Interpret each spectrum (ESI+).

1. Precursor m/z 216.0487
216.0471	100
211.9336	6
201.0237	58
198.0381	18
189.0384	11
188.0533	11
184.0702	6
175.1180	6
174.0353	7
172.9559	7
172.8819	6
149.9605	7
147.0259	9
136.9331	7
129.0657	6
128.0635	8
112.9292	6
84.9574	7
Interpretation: C12H10NOS+; most likely C12H9NOS as [M+H]+. No structure assigned. This scan alone may not settle the call. Retention time: 4.3 min.
Peaks: 216.0471 precursor | 201.0237 C11H7NOS+• | 198.0381 C12H8NS+ | 188.0533 C11H10NS+ | 147.0259 C9H7S+

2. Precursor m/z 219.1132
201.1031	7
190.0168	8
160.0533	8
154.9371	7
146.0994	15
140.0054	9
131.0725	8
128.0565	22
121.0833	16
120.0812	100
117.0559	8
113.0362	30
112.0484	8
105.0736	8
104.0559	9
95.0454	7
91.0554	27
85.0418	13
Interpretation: C12H15N2O2+; most likely C12H14N2O2 as [M+H]+. No structure assigned. Retention time: 2.6 min.

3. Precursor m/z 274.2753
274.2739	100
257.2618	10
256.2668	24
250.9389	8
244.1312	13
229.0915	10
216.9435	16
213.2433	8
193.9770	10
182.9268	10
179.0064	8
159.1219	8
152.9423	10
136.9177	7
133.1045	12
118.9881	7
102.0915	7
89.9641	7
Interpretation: Ion formula C16H36NO2+; adduct and structure open. This scan alone may not settle the call. Retention time: 4.4 min.

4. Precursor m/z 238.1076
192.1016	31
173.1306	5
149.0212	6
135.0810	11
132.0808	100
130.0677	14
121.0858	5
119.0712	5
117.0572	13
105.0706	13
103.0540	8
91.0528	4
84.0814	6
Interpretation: [M+H]+ of C12H15NO4; a weak lead is 2-[(2-methoxyacetyl)amino]-3-phenylpropanoic acid, COCC(=O)NC(Cc1ccccc1)C(=O)O or something close to it. Likely class: Carboxylic acids and derivatives. Retention time: 2.1 min.
Peaks: 192.1016 C11H14NO2+ | 135.0810 C9H11O+ | 132.0808 C9H10N+ | 119.0712 C5H11O3+ | 117.0572 C8H7N+• | 105.0706 C8H9+ | 103.0540 C8H7+ | 84.0814 C5H10N+
Structure candidates for C12H15NO4 [M+H]+, most likely first: 2-[(2-methoxyacetyl)amino]-3-phenylpropanoic acid, COCC(=O)NC(Cc1ccccc1)C(=O)O 0.34 | N-lactoyl-phenylalanine, CC(O)C(=O)NC(Cc1ccccc1)C(=O)O 0.05 | something else 0.61

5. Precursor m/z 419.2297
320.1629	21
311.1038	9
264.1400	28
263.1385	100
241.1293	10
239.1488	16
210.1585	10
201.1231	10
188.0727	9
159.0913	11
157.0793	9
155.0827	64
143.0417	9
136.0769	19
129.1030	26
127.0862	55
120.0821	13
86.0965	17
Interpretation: Best ion formula, uncertain: C21H31N4O5+. Retention time: 2.6 min.
Peaks: 263.1385 C14H19N2O3+ | 241.1293 C10H17N4O3+ | 239.1488 C11H19N4O2+ | 201.1231 C9H17N2O3+ | 159.0913 C10H11N2+ | 129.1030 C6H13N2O+ | 127.0862 C6H11N2O+ | 86.0965 C5H12N+

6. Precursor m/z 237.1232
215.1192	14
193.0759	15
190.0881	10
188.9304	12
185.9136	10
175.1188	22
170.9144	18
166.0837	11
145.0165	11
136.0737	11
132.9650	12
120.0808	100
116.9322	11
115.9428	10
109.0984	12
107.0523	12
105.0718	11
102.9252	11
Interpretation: Best ion formula, uncertain: C12H17N2O3+. Much of the strong signal is not assigned to this ion. Retention time: 1.9 min.

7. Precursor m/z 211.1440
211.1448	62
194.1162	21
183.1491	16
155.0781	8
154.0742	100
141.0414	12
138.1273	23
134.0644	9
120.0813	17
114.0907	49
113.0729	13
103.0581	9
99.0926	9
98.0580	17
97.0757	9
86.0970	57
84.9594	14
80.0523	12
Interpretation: [M+H]+ of C11H18N2O2; a weak lead is Cyclo(proline-leucine), CC(C)CC1NC(=O)C2CCCN2C1=O or something close to it. Retention time: 2.6 min.
Peaks: 211.1448 precursor | 183.1491 C10H19N2O+ | 154.0742 C7H10N2O2+• | 138.1273 C9H16N+ | 120.0813 C8H10N+ | 114.0907 C6H12NO+ | 99.0926 C5H11N2+ | 97.0757 C5H9N2+ | 86.0970 C5H12N+
Structure candidates for C11H18N2O2 [M+H]+, most likely first: Cyclo(proline-leucine), CC(C)CC1NC(=O)C2CCCN2C1=O 0.58 | something else 0.42

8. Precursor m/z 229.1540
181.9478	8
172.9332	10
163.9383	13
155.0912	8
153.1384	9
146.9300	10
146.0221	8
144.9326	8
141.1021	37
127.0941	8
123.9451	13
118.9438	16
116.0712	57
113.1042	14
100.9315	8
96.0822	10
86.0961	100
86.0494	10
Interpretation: C11H21N2O3+; most likely C11H20N2O3 as [M+H]+. No structure assigned. Retention time: 1.9 min.
Peaks: 153.1384 C9H17N2+ | 141.1021 C7H13N2O+ | 116.0712 C5H10NO2+ | 86.0961 C5H12N+
Structure candidates for C11H20N2O3 [M+H]+, most likely first: Leucylproline, CC(C)CC(N)C(=O)N1CCCC1C(=O)O 0.13 | H-Ile-Pro-OH, CCC(C)C(N)C(=O)N1CCCC1C(=O)O 0.06 | CC(C)(C)C(N)C(=O)N1CCCC1C(=O)O 0.05 | something else 0.76

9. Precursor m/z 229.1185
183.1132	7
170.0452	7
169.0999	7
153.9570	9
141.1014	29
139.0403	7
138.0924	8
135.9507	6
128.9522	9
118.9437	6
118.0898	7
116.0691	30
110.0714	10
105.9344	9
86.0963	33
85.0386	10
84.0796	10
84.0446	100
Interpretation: C10H17N2O4+; most likely C10H16N2O4 as [M+H]+. No structure assigned. Retention time: 2.2 min.
Peaks: 183.1132 C9H15N2O2+ | 170.0452 C7H8NO4+ | 141.1014 C7H13N2O+ | 86.0963 C5H12N+ | 84.0446 C4H6NO+

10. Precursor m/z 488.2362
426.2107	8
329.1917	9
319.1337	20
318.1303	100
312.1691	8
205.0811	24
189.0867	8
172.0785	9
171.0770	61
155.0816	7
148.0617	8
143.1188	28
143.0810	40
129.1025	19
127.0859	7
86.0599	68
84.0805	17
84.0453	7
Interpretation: C20H34N5O9+; most likely C20H33N5O9 as [M+H]+. No structure assigned. Retention time: 2.2 min.
Peaks: 329.1917 C12H29N2O8+ | 318.1303 C12H20N3O7+ | 312.1691 C18H22N3O2+ | 205.0811 C7H13N2O5+ | 189.0867 C7H13N2O4+ | 171.0770 C7H11N2O3+ | 155.0816 C7H11N2O2+ | 148.0617 C6H6N5+ | 143.1188 C7H15N2O+ | 143.0810 C6H11N2O2+ | 129.1025 C6H13N2O+ | 127.0859 C6H11N2O+ | 86.0599 C4H8NO+ | 84.0805 C5H10N+ | 84.0453 C4H6NO+
Structure candidates for C20H33N5O9 [M+H]+, most likely first: CC(C)CC(NC(=O)CN)C(=O)N1CC(O)CC1C(=O)NCC(=O)NC(CCC(=O)O)C(=O)O 0.25 | CCC(C)C(NC(=O)CN)C(=O)N1CC(O)CC1C(=O)NCC(=O)NC(CCC(=O)O)C(=O)O (in silico) 0.03 | something else 0.72

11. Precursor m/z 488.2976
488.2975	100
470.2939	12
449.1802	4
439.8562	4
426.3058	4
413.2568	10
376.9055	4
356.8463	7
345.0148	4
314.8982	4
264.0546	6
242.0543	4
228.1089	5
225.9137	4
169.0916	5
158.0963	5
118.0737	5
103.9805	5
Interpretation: Ion formula C26H43NNaO6+; adduct and structure open. This scan alone may not settle the call. Retention time: 4.2 min.

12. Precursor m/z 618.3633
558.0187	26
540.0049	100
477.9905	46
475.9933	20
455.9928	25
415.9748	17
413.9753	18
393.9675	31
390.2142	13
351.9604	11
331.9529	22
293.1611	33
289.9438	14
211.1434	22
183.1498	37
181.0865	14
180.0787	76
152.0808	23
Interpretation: Formula: undetermined. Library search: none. Retention time: 2.8 min.

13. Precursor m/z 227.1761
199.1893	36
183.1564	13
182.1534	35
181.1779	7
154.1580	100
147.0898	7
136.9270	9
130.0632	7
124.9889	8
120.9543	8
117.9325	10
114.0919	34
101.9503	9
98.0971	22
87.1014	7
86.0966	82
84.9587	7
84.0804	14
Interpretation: Ion formula C12H23N2O2+; adduct and structure open. This scan alone may not settle the call. Retention time: 3.2 min.
Peaks: 182.1534 C11H20NO+ | 154.1580 C10H20N+ | 114.0919 C6H12NO+ | 98.0971 C6H12N+ | 86.0966 C5H12N+ | 84.0804 C5H10N+
Structure candidates, most likely first: Leucylleucine, CC(C)CC(N)C(=O)NC(CC(C)C)C(=O)O as [M+H-H2O]+ 0.10 | Cyclo(L-leucyl-leucyl), CC(C)CC1NC(=O)C(CC(C)C)NC1=O as [M+H]+ 0.09 | Cyclo-(Leu-Ile), CCC(C)C1N=C(O)C(CC(C)C)N=C1O as [M+H]+ 0.07 | something else 0.74

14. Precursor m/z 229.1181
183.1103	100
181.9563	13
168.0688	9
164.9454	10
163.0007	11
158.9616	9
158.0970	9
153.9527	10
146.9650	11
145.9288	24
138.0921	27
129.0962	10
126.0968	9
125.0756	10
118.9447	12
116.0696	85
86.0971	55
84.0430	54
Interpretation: C10H17N2O4+; most likely C10H16N2O4 as [M+H]+. No structure assigned. Retention time: 2.0 min.

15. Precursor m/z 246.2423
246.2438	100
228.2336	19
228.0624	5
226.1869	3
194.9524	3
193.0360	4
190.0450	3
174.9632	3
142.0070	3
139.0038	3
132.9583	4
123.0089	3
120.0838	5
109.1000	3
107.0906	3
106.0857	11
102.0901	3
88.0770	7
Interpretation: Best ion formula, uncertain: C14H32NO2+. Retention time: 3.6 min.

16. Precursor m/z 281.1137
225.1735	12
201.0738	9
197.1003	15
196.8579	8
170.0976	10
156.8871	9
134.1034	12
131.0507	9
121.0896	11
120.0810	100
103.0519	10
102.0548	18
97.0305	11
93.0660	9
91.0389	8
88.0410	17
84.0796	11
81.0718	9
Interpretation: C13H17N2O5+; most likely C13H16N2O5 as [M+H]+. No structure assigned. Likely class: Carboxylic acids and derivatives. Retention time: 2.1 min.
Peaks: 120.0810 C8H10N+ | 102.0548 C4H8NO2+ | 93.0660 C2H9N2O2+ | 91.0389 C3H7O3+
Structure candidates for C13H16N2O5 [M+H]+, most likely first: H-phe-asp-oh, NC(Cc1ccccc1)C(=O)NC(CC(=O)O)C(=O)O 0.39 | Asp-Phe, NC(CC(=O)O)C(=O)NC(Cc1ccccc1)C(=O)O 0.20 | beta-aspartyl-phenylalanine, NC(CC(=O)NC(Cc1ccccc1)C(=O)O)C(=O)O 0.05 | something else 0.36

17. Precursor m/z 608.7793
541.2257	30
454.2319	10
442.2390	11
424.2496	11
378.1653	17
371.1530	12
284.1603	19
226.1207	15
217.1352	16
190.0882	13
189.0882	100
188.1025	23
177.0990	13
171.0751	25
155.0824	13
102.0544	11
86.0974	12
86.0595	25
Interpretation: Low-mass fragments fit 102.0544 C4H8NO2+, 86.0974 C5H12N+, 86.0595 C4H8NO+. Formula: undetermined. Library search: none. Retention time: 2.5 min.

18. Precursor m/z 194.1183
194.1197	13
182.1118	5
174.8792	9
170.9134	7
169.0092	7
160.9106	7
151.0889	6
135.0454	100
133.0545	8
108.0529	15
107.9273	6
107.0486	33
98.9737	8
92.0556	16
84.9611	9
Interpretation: Ion formula C11H16NO2+; adduct and structure open. This scan alone may not settle the call. Retention time: 4.3 min.

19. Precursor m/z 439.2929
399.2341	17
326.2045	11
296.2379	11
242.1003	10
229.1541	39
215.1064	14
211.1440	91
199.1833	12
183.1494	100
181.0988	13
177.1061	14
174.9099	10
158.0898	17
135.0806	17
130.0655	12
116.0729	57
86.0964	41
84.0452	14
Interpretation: C22H39N4O5+; most likely C22H38N4O5 as [M+H]+. No structure assigned. Likely class: Polypeptides. This scan alone may not settle the call. Retention time: 2.7 min.
Peaks: 296.2379 C21H30N+ | 242.1003 C9H14N4O4+• | 229.1541 C11H21N2O3+ | 215.1064 C14H15O2+ | 211.1440 C11H19N2O2+ | 183.1494 C10H19N2O+ | 135.0806 C9H11O+ | 130.0655 C9H8N+ | 86.0964 C5H12N+ | 84.0452 C4H6NO+
Structure candidates for C22H38N4O5 [M+H]+, most likely first: CCC(C)C(N)C(=O)N1CCCC1C(=O)NC(CC(C)C)C(=O)N1CCCC1C(=O)O (in silico) 0.06 | CC(C)CC(N)C(=O)N1CCCC1C(=O)NC(CC(C)C)C(=O)N1CCCC1C(=O)O (in silico) 0.06 | CCC(C)C(NC(=O)C1CCCN1C(=O)C(N)CC(C)C)C(=O)N1CCCC1C(=O)O (in silico) 0.04 | something else 0.84

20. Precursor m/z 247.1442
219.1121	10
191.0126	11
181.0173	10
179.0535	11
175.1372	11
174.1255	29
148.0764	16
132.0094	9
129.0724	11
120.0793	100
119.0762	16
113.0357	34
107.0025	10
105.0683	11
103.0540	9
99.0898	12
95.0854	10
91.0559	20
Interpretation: Best ion formula, uncertain: C14H19N2O2+. Retention time: 3.0 min.

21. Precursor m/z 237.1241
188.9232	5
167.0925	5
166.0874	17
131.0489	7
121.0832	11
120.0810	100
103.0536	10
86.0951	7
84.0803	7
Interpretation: C12H17N2O3+; most likely C12H16N2O3 as [M+H]+. No structure assigned. Likely class: Carboxylic acids and derivatives. This scan alone may not settle the call. Retention time: 1.9 min.
Peaks: 131.0489 C9H7O+ | 120.0810 C8H10N+ | 103.0536 C8H7+ | 84.0803 C5H10N+
Structure candidates for C12H16N2O3 [M+H]+, most likely first: Ala-phe, CC(N)C(=O)NC(Cc1ccccc1)C(=O)O 0.15 | something else 0.85

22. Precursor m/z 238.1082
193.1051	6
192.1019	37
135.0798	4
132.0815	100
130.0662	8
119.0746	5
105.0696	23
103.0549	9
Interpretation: [M+H]+ of C12H15NO4; a weak lead is 2-[(2-methoxyacetyl)amino]-3-phenylpropanoic acid, COCC(=O)NC(Cc1ccccc1)C(=O)O or something close to it. Likely class: Carboxylic acids and derivatives. Retention time: 2.1 min.
Peaks: 192.1019 C11H14NO2+ | 135.0798 C9H11O+ | 132.0815 C9H10N+ | 105.0696 C8H9+ | 103.0549 C8H7+
Structure candidates for C12H15NO4 [M+H]+, most likely first: 2-[(2-methoxyacetyl)amino]-3-phenylpropanoic acid, COCC(=O)NC(Cc1ccccc1)C(=O)O 0.34 | N-lactoyl-phenylalanine, CC(O)C(=O)NC(Cc1ccccc1)C(=O)O 0.05 | something else 0.61

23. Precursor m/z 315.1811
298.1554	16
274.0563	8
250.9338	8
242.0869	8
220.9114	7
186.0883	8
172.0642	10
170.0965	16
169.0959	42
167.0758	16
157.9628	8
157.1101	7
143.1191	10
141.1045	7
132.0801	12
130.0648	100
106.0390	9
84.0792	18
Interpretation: Best ion formula, uncertain: C17H23N4O2+. Retention time: 1.7 min.
Peaks: 298.1554 C17H20N3O2+ | 132.0801 C9H10N+ | 130.0648 C9H8N+ | 106.0390 C5H4N3+

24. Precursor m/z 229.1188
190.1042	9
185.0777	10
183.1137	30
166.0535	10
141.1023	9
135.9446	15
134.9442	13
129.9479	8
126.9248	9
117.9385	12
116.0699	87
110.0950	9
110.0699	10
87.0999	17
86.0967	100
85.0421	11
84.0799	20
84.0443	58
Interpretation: C10H17N2O4+; most likely C10H16N2O4 as [M+H]+. No structure assigned. Likely class: Carboxylic acids and derivatives. Retention time: 2.0 min.
Peaks: 183.1137 C9H15N2O2+ | 141.1023 C7H13N2O+ | 116.0699 C5H10NO2+ | 86.0967 C5H12N+ | 84.0799 C5H10N+ | 84.0443 C4H6NO+

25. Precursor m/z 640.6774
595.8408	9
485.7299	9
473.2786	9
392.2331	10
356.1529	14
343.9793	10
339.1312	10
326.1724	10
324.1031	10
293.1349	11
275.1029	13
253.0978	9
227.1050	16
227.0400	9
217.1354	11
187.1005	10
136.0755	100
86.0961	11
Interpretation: Low-mass fragments fit 86.0961 C5H12N+. Formula: undetermined. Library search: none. Retention time: 3.4 min.

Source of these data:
Source given for the study: multiple bacteria species
Instrument: maXis
Medium: fecal culture medium with bile salts
Time: 72 h anaerobic incubation
Method: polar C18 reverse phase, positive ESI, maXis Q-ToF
Material: bacterial culture
Strain: Peptostreptococcaceae sp. AS15
Extract: methanol
Study: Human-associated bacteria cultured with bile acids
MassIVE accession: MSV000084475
